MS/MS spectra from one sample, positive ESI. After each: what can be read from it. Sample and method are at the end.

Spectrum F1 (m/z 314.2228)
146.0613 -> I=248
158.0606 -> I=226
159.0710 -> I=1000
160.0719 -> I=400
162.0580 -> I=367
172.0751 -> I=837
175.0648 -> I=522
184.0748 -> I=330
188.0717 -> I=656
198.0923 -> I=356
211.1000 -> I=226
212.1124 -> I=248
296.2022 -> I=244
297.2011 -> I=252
Probably not a sample metabolite as such: calcium adduct ion, CaC17H33NNa+. (p = 0.66). RT = 4.6 min

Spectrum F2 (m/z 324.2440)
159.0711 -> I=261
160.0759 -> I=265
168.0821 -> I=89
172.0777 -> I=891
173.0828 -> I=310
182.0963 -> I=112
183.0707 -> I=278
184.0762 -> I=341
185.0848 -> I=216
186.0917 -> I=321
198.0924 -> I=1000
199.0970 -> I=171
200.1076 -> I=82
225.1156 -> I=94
Probably not a sample metabolite as such: calcium adduct ion, CaC17H36N2O+. (p = 0.51). RT = 5.1 min

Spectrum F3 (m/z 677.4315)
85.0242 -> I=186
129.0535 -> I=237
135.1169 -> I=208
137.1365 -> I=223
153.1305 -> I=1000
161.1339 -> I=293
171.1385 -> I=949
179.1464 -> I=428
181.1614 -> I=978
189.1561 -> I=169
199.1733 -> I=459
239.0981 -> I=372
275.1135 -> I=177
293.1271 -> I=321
Ion formula probably C42H58N2NaO4+. Another ion of the same compound would help confirm this. Much of the strong signal is not assigned to this ion. RT = 5.2 min

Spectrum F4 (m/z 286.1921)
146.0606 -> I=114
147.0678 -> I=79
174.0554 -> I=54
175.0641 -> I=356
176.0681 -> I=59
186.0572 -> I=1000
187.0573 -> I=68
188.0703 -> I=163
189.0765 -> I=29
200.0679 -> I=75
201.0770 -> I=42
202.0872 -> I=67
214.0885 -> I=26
Probably not a sample metabolite as such: calcium adduct ion, CaC17H28N+. (p = 0.81). RT = 4.9 min

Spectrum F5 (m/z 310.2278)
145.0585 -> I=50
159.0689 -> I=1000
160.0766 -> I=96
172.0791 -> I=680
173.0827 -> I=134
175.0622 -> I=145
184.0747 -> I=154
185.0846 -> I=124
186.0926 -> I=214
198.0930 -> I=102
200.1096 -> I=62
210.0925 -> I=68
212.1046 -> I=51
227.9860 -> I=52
Probably not a sample metabolite as such: calcium adduct ion, CaC16H34N2O+. (p = 0.59). RT = 5.0 min

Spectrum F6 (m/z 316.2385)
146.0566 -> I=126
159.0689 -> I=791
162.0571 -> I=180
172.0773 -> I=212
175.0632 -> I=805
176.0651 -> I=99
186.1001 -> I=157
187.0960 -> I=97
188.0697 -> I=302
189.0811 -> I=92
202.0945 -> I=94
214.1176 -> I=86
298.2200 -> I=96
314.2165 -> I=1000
Probably not a sample metabolite as such: magnesium adduct ion, MgC16H33N2ONa+. (p = 0.55). RT = 5.1 min

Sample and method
Organism: Pseudomonas aeruginosa
Mass spectrometer: microTOF LC
Study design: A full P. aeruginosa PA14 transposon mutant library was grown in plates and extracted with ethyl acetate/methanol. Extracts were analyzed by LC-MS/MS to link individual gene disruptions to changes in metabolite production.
Strain: PA14
Genotype: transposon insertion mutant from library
Extract: ethyl acetate/methanol
Project: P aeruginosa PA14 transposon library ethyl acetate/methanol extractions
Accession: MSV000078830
